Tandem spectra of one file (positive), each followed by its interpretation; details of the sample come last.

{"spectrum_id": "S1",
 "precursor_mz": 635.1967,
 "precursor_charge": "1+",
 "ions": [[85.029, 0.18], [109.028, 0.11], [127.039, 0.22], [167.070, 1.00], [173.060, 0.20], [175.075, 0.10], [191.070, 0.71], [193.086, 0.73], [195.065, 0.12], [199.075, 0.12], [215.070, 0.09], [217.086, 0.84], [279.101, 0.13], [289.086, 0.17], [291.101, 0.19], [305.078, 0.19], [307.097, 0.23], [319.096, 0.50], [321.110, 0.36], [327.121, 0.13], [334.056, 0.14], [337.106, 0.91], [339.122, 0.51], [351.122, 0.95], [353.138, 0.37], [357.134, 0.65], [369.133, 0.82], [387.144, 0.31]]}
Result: Tentative composition C30H35O15+. Confidence 0.56. Retention 316 s.
Structure candidates for C30H34O15 [M+H]+, most likely first: COc1cc(C2Oc3c(OC)cc(C=CC=O)cc3C2COC2OC(COC(=O)CC(=O)O)C(O)C(O)C2O)cc(OC)c1O (in silico) (13%) | none of these (87%)

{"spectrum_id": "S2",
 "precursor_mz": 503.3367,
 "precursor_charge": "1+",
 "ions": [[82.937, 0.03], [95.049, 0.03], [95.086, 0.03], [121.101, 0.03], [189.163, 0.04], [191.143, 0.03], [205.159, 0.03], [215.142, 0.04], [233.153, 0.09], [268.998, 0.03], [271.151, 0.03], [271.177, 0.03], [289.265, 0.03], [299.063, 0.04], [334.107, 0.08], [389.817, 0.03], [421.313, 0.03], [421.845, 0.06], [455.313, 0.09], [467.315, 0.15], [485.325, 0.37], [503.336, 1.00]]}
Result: Mass differences fit H2O to 485.325, 2 H2O to 467.315. Tentative composition C30H47O6+. Confidence 0.77. Retention 369 s.

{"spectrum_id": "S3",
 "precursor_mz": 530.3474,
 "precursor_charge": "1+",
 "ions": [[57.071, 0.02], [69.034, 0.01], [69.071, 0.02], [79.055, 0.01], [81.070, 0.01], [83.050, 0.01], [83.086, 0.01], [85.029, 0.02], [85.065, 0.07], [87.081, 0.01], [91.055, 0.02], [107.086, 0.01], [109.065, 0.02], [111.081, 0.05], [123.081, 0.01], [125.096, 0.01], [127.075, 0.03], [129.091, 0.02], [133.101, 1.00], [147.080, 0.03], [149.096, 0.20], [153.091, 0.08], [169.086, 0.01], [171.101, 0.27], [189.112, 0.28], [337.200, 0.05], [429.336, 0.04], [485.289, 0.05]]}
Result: Ion C31H48NO6+, likely [M+NH4]+ of C31H44O6; structure open. Confidence 0.89. Retention 464 s.

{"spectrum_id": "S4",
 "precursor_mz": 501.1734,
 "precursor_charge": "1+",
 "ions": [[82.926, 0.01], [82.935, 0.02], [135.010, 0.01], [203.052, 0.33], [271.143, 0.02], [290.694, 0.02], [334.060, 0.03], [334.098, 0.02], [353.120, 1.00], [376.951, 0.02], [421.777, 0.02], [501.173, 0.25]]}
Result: Tentative composition C24H30NaO10+. Confidence 0.69. Retention 336 s.
Structure candidates for C24H30O10 [M+Na]+, most likely first: CC1(OC(=O)C=Cc2ccccc2)CC(O)C2C=COC(OC3OC(CO)C(O)C(O)C3O)C21 (43%) | Rehmaglutoside A, CC1(O)CC(OC(=O)C=Cc2ccccc2)C2C=COC(OC3OC(CO)C(O)C(O)C3O)C21 (7%) | CC1(OC(=O)C=Cc2ccccc2)CCC2(O)C=COC(OC3OC(CO)C(O)C(O)C3O)C21 (6%) | none of these (44%)

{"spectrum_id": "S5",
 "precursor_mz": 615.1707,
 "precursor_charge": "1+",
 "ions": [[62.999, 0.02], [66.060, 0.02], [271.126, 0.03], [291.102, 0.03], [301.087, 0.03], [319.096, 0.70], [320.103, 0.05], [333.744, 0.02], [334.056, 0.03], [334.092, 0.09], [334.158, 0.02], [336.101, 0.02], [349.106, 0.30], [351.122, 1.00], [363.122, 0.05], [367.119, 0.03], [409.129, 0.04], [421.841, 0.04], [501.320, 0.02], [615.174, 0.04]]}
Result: Tentative composition C30H31O14+. Confidence 0.60. Retention 345 s.

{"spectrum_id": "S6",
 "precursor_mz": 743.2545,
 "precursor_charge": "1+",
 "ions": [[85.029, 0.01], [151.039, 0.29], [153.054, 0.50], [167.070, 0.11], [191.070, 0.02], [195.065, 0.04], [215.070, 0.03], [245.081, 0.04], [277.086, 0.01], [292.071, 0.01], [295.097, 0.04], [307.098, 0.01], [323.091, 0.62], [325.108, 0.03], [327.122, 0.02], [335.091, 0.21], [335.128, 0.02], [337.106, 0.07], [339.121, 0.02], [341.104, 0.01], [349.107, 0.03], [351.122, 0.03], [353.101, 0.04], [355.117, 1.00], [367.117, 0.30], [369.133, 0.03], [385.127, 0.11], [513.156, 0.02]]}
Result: Tentative composition C37H43O16+. Confidence 0.68. Retention 324 s.

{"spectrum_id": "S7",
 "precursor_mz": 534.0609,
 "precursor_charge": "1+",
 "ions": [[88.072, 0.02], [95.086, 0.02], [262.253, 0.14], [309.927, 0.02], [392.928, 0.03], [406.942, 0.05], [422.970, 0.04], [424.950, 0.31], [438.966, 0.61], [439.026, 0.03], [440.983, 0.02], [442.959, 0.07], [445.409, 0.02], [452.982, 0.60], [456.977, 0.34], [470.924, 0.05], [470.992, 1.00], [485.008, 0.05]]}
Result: Reads as inorganic or metal-containing ion. Confidence 0.80. Retention 445 s.

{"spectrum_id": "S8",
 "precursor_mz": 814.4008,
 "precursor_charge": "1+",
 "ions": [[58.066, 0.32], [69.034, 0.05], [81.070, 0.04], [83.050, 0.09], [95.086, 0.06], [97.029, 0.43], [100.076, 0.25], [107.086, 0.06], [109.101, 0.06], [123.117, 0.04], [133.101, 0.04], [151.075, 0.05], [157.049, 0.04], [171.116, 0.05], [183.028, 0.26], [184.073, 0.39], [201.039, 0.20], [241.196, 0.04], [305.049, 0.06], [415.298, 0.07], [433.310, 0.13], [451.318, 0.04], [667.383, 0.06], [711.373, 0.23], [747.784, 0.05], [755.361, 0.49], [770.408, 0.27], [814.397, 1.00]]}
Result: Small ions: 100.076 C5H10NO+, 97.029 C5H5O2+, 95.086 C7H11+, 83.050 C5H7O+, 58.066 C3H8N+. No confident formula. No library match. Retention 465 s.

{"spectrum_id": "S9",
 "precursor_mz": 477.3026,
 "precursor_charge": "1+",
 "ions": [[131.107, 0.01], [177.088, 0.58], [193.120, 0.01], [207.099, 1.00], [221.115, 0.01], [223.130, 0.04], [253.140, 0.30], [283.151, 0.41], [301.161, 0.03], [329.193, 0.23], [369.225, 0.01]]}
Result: No confident formula. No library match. Retention 467 s.

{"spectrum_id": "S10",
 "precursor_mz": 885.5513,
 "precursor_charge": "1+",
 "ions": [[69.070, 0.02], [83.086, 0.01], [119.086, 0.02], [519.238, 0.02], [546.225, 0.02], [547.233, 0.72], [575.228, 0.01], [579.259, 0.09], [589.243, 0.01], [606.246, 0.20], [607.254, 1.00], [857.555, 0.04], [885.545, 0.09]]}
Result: Tentatively Pheophytin-b, C=Cc1c(C)c2cc3nc(c4c5[nH]c(cc6nc(cc1[nH]2)C(C=O)=C6CC)c(C)c5C(=O)C4C(=O)OC)C(CCC(=O)OCC=C(C)CCCC(C)CCCC(C)CCCC(C)C)C3C or a related isomer (C55H72N4O6, [M+H]+). Confidence 0.67. Retention 467 s.
Structure candidates for C55H72N4O6 [M+H]+, most likely first: Pheophytin-b, C=Cc1c(C)c2cc3nc(c4c5[nH]c(cc6nc(cc1[nH]2)C(C=O)=C6CC)c(C)c5C(=O)C4C(=O)OC)C(CCC(=O)OCC=C(C)CCCC(C)CCCC(C)CCCC(C)C)C3C (67%) | none of these (33%)

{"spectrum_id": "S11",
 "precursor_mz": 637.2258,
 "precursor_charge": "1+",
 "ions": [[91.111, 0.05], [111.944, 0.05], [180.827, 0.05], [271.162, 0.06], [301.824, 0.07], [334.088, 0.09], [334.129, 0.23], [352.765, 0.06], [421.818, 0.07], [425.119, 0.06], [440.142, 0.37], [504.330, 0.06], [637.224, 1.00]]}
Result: Tentative composition C32H38NaO12+. This scan alone may not settle the call. Retention 351 s.

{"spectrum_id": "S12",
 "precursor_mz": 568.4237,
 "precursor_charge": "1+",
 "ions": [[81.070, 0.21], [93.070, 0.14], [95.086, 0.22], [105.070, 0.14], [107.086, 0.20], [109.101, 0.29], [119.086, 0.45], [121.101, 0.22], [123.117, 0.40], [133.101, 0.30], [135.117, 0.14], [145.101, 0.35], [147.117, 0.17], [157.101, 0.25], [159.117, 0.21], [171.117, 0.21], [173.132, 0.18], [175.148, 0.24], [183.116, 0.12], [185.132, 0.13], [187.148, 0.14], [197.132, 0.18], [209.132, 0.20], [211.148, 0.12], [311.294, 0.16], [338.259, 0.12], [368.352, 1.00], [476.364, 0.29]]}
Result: Small ions: 145.101 C11H13+, 133.101 C10H13+, 123.117 C9H15+, 119.086 C9H11+, 109.101 C8H13+. Formula candidates: C32H58NO7+ (score 0.17, explains 95%). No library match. Retention 470 s.

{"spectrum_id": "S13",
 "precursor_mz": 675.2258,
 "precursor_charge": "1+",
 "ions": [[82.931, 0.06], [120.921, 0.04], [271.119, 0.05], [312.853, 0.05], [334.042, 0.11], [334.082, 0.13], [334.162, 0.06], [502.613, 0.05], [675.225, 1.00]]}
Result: Ion C31H40NaO15+, likely [M+Na]+ of C31H40O15; structure open. This scan alone may not settle the call. Confidence 0.91. Retention 320 s.

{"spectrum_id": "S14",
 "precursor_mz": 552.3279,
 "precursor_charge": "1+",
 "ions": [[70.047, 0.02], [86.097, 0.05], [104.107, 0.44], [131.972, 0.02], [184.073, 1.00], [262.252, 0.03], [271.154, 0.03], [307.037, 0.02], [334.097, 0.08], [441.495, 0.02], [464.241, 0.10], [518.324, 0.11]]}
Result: Tentatively the lipid LPC 18:2;O2 (C26H50NO9P, [M+H]+). Confidence 0.88. Retention 419 s.

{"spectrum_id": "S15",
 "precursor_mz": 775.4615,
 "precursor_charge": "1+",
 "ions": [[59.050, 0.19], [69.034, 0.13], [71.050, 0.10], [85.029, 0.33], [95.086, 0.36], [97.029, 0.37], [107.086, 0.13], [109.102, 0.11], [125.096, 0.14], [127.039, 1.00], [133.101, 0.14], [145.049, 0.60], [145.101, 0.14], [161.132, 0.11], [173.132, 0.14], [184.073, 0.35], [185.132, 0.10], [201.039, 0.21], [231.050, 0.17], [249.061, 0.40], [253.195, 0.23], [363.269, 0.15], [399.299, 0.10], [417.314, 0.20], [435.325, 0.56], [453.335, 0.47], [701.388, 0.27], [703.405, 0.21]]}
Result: Small ions: 145.101 C11H13+, 97.029 C5H5O2+, 95.086 C7H11+, 85.029 C4H5O2+, 59.050 C3H7O+. No confident formula. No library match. Retention 462 s.

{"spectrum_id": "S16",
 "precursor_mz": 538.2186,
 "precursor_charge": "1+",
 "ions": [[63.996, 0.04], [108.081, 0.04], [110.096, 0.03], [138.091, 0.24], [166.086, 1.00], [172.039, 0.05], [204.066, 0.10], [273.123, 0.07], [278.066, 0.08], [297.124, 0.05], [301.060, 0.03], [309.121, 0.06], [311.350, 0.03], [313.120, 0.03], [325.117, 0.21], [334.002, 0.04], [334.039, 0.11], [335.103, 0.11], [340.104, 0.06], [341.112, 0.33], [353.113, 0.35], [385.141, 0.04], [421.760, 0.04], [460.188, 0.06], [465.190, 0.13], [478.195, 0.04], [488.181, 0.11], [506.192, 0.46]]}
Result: Mass differences fit CH4O to 506.192. Ion C28H32N3O8+, likely [M+H]+ of C28H31N3O8; structure open. Confidence 0.82. Retention 326 s.

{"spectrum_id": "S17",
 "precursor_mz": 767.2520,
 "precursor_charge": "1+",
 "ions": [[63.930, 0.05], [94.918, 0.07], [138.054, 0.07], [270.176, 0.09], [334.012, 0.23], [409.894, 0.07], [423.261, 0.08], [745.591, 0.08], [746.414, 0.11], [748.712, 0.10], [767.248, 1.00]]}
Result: The ion is C37H44NaO16+. This scan alone may not settle the call. Retention 309 s.

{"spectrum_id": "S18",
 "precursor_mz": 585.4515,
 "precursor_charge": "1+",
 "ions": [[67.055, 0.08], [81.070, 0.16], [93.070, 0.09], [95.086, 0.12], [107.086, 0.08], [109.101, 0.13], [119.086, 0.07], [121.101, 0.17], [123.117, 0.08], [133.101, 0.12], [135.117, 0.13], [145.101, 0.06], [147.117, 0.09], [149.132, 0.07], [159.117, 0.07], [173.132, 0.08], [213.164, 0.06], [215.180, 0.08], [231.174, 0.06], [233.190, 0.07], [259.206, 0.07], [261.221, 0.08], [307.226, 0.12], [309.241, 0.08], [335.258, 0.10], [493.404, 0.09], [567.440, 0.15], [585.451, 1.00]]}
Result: Mass differences fit H2O to 567.440. Tentative composition C37H61O5+. Retention 445 s.

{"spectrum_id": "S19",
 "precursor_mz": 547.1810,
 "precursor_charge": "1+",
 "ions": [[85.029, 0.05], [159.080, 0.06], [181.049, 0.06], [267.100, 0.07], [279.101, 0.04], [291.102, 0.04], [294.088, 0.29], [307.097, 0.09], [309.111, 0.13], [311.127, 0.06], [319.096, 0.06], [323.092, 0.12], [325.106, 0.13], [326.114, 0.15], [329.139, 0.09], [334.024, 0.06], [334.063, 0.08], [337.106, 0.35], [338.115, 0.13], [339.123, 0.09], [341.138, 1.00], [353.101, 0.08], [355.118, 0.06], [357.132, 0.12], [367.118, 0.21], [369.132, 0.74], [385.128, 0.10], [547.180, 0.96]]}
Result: Mass differences fit C6H12O6 to 367.118. Tentative composition C27H31O12+. Confidence 0.78. Retention 318 s.

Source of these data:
Organism: Verbascum thapsus
Acquired on: Orbitrap Fusion
Sample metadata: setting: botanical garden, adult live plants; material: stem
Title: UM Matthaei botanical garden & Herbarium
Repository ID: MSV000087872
